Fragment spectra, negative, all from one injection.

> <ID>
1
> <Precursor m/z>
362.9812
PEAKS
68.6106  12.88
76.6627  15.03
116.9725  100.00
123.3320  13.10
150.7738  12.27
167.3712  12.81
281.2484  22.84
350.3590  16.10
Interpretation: Reads as salt cluster ion (C8H12O8ClNa4-). A better scan would help confirm this. RT 24.7 min. Energy setting: 30.

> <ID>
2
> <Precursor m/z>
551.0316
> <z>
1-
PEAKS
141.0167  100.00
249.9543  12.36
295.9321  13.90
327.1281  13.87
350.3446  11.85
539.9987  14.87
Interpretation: Reads as salt cluster ion (C14H21O14Na6-). A better scan would help confirm this. RT 24.7 min. Energy setting: 30.

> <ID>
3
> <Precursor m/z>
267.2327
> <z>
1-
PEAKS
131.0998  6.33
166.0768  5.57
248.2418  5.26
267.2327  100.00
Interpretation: Tentative composition C17H31O2-. A better scan would help confirm this. RT 24.7 min. Energy setting: 30.

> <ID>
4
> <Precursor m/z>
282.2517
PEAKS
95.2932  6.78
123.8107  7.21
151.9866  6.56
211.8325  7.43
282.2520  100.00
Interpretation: Tentative composition C18H33O2-. The selected precursor is its M+1 isotope peak. RT 24.7 min. Energy setting: 30.

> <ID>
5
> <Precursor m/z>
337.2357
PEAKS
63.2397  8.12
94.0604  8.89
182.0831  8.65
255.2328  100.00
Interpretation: Tentative composition C18H34NaO4-. This ion alone may not settle the call. RT 24.7 min. Energy setting: 30.
Peak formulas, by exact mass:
  255.2328 C16H31O2- (C2H3NaO2 lost)

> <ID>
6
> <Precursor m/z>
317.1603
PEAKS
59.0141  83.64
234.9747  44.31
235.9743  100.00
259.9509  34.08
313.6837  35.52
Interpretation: Tentative composition C15H25O7-. A better scan would help confirm this. Some main peaks are unassigned, so the spectrum may be mixed. The spectrum may be mixed. RT 24.7 min. Energy setting: 30.

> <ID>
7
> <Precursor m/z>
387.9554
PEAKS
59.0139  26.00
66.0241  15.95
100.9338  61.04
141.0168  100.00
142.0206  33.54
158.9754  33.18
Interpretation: Reads as inorganic or metal-containing ion. A better scan would help confirm this. The spectrum may be mixed. RT 24.7 min. Energy setting: 30.

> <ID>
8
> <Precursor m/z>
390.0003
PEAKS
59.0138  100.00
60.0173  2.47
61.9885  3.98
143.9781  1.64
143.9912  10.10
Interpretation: Reads as salt cluster ion (C8H12NO11Na4-). The spectrum may be mixed. RT 24.7 min. Energy setting: 30.

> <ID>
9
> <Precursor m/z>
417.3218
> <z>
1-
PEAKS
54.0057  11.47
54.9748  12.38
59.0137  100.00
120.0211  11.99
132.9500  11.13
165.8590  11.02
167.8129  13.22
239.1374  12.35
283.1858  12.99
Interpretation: Ion formula C23H45O6-; adduct and structure open. A better scan would help confirm this. RT 24.7 min. Energy setting: 30.
Peak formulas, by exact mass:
  59.0137 C2H3O2-
  120.0211 C7H4O2-•

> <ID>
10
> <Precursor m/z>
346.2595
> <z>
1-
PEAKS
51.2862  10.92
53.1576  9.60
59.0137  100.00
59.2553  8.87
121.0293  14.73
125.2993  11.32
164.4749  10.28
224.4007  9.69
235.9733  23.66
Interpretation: Ion formula C18H36NO5-; adduct and structure open. RT 24.7 min. Energy setting: 30.
Ranked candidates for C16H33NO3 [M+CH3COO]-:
  Lauryl diethanolamide, CCCCCCCCCCCC(=O)N(CCO)CCO, p=28%
  N-[2-(2-hydroxyethoxy)ethyl]dodecanamide, CCCCCCCCCCCC(=O)NCCOCCO, p=4%
  other, p=68%
Peak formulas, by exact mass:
  59.0137 C2H3O2-
  121.0293 C7H5O2-

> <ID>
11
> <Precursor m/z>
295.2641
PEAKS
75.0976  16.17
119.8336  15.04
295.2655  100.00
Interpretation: Tentative composition C19H35O2-. A better scan would help confirm this. RT 24.7 min. Energy setting: 30.

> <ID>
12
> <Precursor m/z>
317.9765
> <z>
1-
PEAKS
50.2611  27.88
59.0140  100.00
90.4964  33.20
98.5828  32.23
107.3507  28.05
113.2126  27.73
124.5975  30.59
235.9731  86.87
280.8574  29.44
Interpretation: Reads as salt cluster ion (C6H11NO8PNaK-). RT 24.8 min. Energy setting: 30.

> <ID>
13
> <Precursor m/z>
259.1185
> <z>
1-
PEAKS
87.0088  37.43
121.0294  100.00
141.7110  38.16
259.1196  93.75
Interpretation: Ion formula C12H19O6-; adduct and structure open. RT 24.8 min. Energy setting: 30.
Peak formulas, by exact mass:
  87.0088 C3H3O3- (C9H16O3 lost)
  121.0294 C7H5O2- (C5H14O4 lost)
  259.1196 C12H19O6- (precursor)

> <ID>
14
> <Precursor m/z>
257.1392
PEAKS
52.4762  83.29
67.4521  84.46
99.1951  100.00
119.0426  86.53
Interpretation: Tentative composition C13H21O5-. A better scan would help confirm this. The spectrum may be mixed. RT 24.8 min. Energy setting: 30.

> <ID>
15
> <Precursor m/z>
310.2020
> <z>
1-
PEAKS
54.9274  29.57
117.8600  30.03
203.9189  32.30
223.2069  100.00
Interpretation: Tentative composition C17H28NO4-. A better scan would help confirm this. RT 24.8 min. Energy setting: 30.
Peak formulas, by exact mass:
  223.2069 C15H27O- (C2HNO3 lost)

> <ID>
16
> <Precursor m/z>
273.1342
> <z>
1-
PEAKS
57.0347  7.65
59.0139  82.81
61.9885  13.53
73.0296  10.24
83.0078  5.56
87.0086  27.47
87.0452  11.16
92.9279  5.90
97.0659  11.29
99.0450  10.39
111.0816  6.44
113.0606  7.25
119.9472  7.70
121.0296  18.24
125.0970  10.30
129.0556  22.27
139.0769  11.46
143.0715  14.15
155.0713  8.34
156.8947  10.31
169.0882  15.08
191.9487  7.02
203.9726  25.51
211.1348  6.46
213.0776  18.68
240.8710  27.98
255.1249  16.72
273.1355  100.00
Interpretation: Tentative composition C13H21O6-. RT 24.8 min. Energy setting: 30.
Peak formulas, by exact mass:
  57.0347 C3H5O-
  59.0139 C2H3O2-
  73.0296 C3H5O2-
  87.0086 C3H3O3- (C10H18O3 lost)
  87.0452 C4H7O2- (C9H14O4 lost)
  97.0659 C6H9O- (C7H12O5 lost)
  99.0450 C5H7O2- (C8H14O4 lost)
  111.0816 C7H11O- (C6H10O5 lost)
  113.0606 C6H9O2- (C7H12O4 lost)
  121.0296 C7H5O2- (C6H16O4 lost)
  125.0970 C8H13O- (C5H8O5 lost)
  129.0556 C6H9O3- (C7H12O3 lost)
  139.0769 C8H11O2- (C5H10O4 lost)
  143.0715 C7H11O3- (C6H10O3 lost)
  155.0713 C8H11O3- (C5H10O3 lost)
  211.1348 C12H19O3- (CH2O3 lost)
  213.0776 C10H13O5- (C3H8O lost)
  273.1355 C13H21O6- (precursor)

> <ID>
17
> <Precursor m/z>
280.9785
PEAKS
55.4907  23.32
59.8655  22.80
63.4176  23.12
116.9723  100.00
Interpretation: Reads as salt cluster ion (C6H9O6ClNa3-). A better scan would help confirm this. The spectrum may be mixed. RT 24.8 min. Energy setting: 30.

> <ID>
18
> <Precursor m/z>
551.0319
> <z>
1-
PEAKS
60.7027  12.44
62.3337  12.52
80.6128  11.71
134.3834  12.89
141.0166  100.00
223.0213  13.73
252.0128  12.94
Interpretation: Reads as salt cluster ion (C14H21O14Na6-). A better scan would help confirm this. RT 24.8 min. Energy setting: 30.

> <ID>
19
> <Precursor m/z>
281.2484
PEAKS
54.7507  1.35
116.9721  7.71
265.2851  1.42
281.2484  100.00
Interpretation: Tentative composition C18H33O2-. A better scan would help confirm this. RT 24.8 min. Energy setting: 30.

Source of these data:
Source: Caenorhabditis elegans
Instrument: Thermo Orbitrap ID-X Tribrid
This injection: medium: NGM plates with OP50, 51 mM NaCl; time: day 1 adult; genotype: wild type; method: negative mode lipidomics, C18; material: whole worms (day 1 adults); chromatography: Reversed phase; Thermo Accucore Vanquish C18+ UHPLC (100 x 2.1mm, 1.5um)
Dataset: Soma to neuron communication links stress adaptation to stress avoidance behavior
